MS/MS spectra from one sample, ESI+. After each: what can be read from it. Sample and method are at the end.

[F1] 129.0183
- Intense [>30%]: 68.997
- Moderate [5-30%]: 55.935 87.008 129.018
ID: Ion formula probably C5H5O4+.
Assigned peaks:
- 68.997: C3HO2+
- 87.008: C3H3O3+
- 129.018: precursor

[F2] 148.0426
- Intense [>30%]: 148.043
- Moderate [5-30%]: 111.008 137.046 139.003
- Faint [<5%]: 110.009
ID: Ion formula probably C5H10NO2S+.

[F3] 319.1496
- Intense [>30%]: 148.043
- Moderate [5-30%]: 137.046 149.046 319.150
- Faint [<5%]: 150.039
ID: The ion is C13H23N2O7+. A better scan would help confirm this. Some main peaks are unassigned, so the spectrum may be mixed.

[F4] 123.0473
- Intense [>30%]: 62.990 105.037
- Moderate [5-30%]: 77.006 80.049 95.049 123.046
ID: Formula candidates: C4H11O2S+, score 0.82. Top candidate: [M+H]+ of C4H10O2S. If C4H11O2S+: main product ions: 105.037 C4H9OS+, 77.006 C2H5OS+, 62.990 CH3OS+. Mass differences fit H2O to 105.037, C2H6O to 77.006.

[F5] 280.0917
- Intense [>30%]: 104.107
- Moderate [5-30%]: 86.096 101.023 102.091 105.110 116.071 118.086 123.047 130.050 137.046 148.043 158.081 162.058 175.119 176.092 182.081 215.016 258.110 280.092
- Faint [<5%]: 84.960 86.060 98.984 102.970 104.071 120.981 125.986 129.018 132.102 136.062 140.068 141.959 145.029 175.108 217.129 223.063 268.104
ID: Best structure, with high confidence: Glycero-3-phosphocholine, C[N+](C)(C)CCOP(=O)([O-])OCC(O)CO (C8H20NO6P, [M+Na]+). Likely class: Glycerophospholipids. A better scan would help confirm this.
Assigned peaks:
- 86.060: C4H8NO+
- 86.096: C5H12N+
- 101.023: C4H5O3+
- 102.091: C5H12NO+
- 104.107: C5H14NO+ choline
- 116.071: C5H10NO2+
- 118.086: C5H12NO2+
- 130.050: C5H8NO3+
- 140.068: C5H11NNaO2+
- 158.081: C7H12NO3+
- 280.092: precursor
Chance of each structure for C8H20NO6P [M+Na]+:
- Glycero-3-phosphocholine, C[N+](C)(C)CCOP(=O)([O-])OCC(O)CO 0.91
- other 0.09

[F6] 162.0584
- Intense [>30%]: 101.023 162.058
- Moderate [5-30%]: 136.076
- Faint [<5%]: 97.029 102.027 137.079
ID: Ion formula probably C6H12NO2S+.

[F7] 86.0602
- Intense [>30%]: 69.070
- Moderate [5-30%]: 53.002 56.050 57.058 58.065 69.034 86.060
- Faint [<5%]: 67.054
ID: Ion C4H8NO+, likely [M+H]+ of C4H7NO; structure open.

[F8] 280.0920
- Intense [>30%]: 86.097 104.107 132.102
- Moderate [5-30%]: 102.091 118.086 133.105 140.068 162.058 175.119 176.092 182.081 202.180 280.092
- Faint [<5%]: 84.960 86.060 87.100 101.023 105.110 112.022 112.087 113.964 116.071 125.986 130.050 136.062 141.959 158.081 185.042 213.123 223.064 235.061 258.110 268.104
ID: Tentatively Glycero-3-phosphocholine, C[N+](C)(C)CCOP(=O)([O-])OCC(O)CO (C8H20NO6P, [M+Na]+).
Assigned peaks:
- 86.097: C5H12N+
- 102.091: C5H12NO+
- 104.107: C5H14NO+
- 118.086: C5H12NO2+
- 132.102: C6H14NO2+
- 140.068: C5H11NNaO2+
- 280.092: precursor
Chance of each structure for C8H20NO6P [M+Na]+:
- Glycero-3-phosphocholine, C[N+](C)(C)CCOP(=O)([O-])OCC(O)CO 0.53
- beta-glycerylphosphocholine, C[N+](C)(C)CCOP(=O)([O-])OC(CO)CO 0.06
- other 0.41

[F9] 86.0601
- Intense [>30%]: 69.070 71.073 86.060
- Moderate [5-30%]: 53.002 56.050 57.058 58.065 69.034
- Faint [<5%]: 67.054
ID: Ion C4H8NO+, likely [M+H]+ of C4H7NO; structure open.

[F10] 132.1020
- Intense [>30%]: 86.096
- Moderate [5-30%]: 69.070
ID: Tentatively Isoleucine, CCC(C)C(N)C(=O)O or a related isomer (C6H13NO2, [M+H]+).
Assigned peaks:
- 69.070: C5H9+
- 86.096: C5H12N+
Chance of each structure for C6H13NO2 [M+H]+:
- Isoleucine, CCC(C)C(N)C(=O)O 0.53
- Leucine, CC(C)CC(N)C(=O)O 0.09
- Norleucine, CCCCC(N)C(=O)O 0.03
- other 0.35

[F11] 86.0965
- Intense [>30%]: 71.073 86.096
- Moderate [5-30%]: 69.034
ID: The ion is C5H12N+. A better scan would help confirm this.

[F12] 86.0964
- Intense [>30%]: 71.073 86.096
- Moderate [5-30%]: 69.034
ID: The ion is C5H12N+. A better scan would help confirm this.

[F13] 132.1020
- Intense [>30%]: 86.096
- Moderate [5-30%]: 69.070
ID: Tentatively Isoleucine, CCC(C)C(N)C(=O)O or a related isomer (C6H13NO2, [M+H]+). Likely class: Carboxylic acids and derivatives.
Assigned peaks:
- 69.070: C5H9+
- 86.096: C5H12N+
Chance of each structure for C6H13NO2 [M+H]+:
- Isoleucine, CCC(C)C(N)C(=O)O 0.53
- Leucine, CC(C)CC(N)C(=O)O 0.09
- Norleucine, CCCCC(N)C(=O)O 0.03
- other 0.35

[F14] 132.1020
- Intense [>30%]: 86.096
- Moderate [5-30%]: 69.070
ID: Tentatively Isoleucine, CCC(C)C(N)C(=O)O or a related isomer (C6H13NO2, [M+H]+). Likely class: Carboxylic acids and derivatives.
Assigned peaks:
- 69.070: C5H9+
- 86.096: C5H12N+
Chance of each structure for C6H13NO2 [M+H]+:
- Isoleucine, CCC(C)C(N)C(=O)O 0.53
- Leucine, CC(C)CC(N)C(=O)O 0.09
- Norleucine, CCCCC(N)C(=O)O 0.03
- other 0.35

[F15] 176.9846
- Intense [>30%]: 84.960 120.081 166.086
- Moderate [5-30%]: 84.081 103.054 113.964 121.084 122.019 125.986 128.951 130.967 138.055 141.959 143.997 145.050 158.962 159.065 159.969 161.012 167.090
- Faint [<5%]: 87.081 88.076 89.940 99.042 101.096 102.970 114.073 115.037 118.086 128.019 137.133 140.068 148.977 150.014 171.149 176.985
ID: No annotation.
